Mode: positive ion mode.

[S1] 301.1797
(59.0496 117) = C3H7O+|(83.0857 88) = C6H11+|(95.0855 88) = C7H11+|(119.0857 90) = C9H11+|(124.0759 229)|(131.0857 770) = C10H11+|(133.1014 133) = C10H13+|(145.1015 95) = C11H13+|(157.1010 119) = C12H13+|(180.1020 999)|(183.1170 268) = C14H15+|(237.1638 166) = C18H21+ (loss of CH2O2 + H2O)|(239.1797 220) = C18H23+ (loss of CH2O3)|(255.1742 134) = C18H23O+ (loss of CH2O2)|(257.1285 89)|(257.1895 97) = C18H25O+ (loss of CO2)|(269.1275 95)|(283.1684 280) = C19H23O2+ (loss of H2O)
Best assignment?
Composition C19H25O3+; not identified further. It comes off at 197 s.

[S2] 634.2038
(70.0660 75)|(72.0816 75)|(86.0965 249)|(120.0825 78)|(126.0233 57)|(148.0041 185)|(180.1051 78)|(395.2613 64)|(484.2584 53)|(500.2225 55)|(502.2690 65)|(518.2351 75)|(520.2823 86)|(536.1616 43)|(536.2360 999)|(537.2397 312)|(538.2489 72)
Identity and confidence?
By mass alone: 86.0965 C5H12N+, 72.0816 C4H10N+, 70.0660 C4H8N+. Commonly read as 86.0965 (leucine or isoleucine immonium), though other structures fit. It comes off at 198 s.

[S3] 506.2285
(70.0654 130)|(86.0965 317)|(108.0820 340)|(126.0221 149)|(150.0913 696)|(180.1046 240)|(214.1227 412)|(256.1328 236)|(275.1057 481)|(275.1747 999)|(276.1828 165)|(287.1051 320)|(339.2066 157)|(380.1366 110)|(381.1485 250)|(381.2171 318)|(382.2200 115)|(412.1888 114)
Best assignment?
By mass alone: 108.0820 C7H10N+, 86.0965 C5H12N+, 70.0654 C4H8N+. Commonly read as 86.0965 (leucine or isoleucine immonium), though other structures fit. It comes off at 198 s.

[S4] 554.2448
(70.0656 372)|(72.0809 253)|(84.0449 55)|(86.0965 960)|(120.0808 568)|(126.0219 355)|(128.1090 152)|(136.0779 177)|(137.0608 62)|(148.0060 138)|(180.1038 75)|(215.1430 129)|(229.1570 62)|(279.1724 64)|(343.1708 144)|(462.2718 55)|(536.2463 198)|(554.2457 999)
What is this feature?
By mass alone: 137.0608 C8H9O2+, 120.0808 C8H10N+, 86.0965 C5H12N+, 84.0449 C4H6NO+, 72.0809 C4H10N+, 70.0656 C4H8N+. Commonly read as 120.0808 (phenylalanine immonium), 86.0965 (leucine or isoleucine immonium), 70.0656 (proline immonium), though other structures fit. It comes off at 198 s.

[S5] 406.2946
(81.0700 169) = C6H9+|(86.0964 182) = C5H12N+|(93.0709 104) = C7H9+|(95.0855 178) = C7H11+|(105.0699 137) = C8H9+|(107.0858 107) = C8H11+|(120.0822 101)|(135.1188 99)|(145.1031 155)|(147.1170 106) = C11H15+|(157.1011 150) = C12H13+|(159.1167 129) = C12H15+|(335.2362 153) = C24H31O+ (loss of H9NO3)|(353.2468 342) = C24H33O2+ (loss of 2 H2O + NH3)|(371.2580 199) = C24H35O3+ (loss of H2O + NH3)|(388.2867 247) = C24H38NO3+ (loss of H2O)|(389.2793 212)|(406.2955 999) = C24H40NO4+ (precursor)
Which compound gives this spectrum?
Composition C24H40NO4+; not identified further. A better scan would help confirm this. It comes off at 198 s.
Ranked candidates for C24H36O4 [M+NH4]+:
  3,6-Diketocholanic acid, CC(CCC(=O)O)C1CCC2C3CC(=O)C4CC(=O)CCC4(C)C3CCC12C, p=8%
  3,7-Diketocholanic acid, CC(CCC(=O)O)C1CCC2C3C(=O)CC4CC(=O)CCC4(C)C3CCC12C, p=4%
  CC(CCC(=O)O)C1CCC2C3CCC4CC(=O)C(=O)CC4(C)C3CCC12C, p=3%
  not listed, p=85%

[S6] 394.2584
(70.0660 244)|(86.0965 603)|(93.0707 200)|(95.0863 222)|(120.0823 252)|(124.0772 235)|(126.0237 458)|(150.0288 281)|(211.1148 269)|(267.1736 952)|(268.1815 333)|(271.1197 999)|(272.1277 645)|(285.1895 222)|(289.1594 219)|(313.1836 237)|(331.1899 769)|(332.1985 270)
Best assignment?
Best ion formula, uncertain: C22H36NO5+. It comes off at 201 s.

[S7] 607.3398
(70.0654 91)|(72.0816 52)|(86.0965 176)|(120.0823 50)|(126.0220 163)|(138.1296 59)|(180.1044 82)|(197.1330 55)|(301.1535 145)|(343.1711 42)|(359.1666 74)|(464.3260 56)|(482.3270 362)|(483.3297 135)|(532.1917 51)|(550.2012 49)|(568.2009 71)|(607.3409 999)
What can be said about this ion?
By mass alone: 86.0965 C5H12N+, 72.0816 C4H10N+, 70.0654 C4H8N+. Commonly read as 86.0965 (leucine or isoleucine immonium), 70.0654 (proline immonium), though other structures fit. It comes off at 203 s.

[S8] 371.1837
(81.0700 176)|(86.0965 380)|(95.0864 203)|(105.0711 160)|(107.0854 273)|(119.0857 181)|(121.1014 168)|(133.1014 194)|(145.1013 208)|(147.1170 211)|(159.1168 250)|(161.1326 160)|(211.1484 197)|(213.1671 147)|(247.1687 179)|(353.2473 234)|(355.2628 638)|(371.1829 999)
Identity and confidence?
By mass alone: 161.1326 C12H17+, 159.1168 C12H15+, 147.1170 C11H15+, 145.1013 C11H13+, 133.1014 C10H13+, 121.1014 C9H13+, 119.0857 C9H11+, 107.0854 C8H11+, 105.0711 C8H9+, 95.0864 C7H11+, 86.0965 C5H12N+, 81.0700 C6H9+. Commonly read as 86.0965 (leucine or isoleucine immonium), though other structures fit. It comes off at 203 s.

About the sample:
Sample origin: Mus musculus
MS platform: Q-Exactive
Preparation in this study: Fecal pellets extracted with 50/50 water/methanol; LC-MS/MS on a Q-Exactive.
Extract: 50/50 water/methanol
Genotype: LDLR knockout
Material: feces
Cage: 5
Time: collection 8
Treatment: intermittent hypoxia (IHH)
Dose: 6 weeks
Latitude and longitude as deposited: 32.84 N, 117.26 W
Setting: In chamber
Medium: high-fat diet
Data set: Mouse Fecal Metabolites
Keywords: Mouse, Fecal, Feces
MassIVE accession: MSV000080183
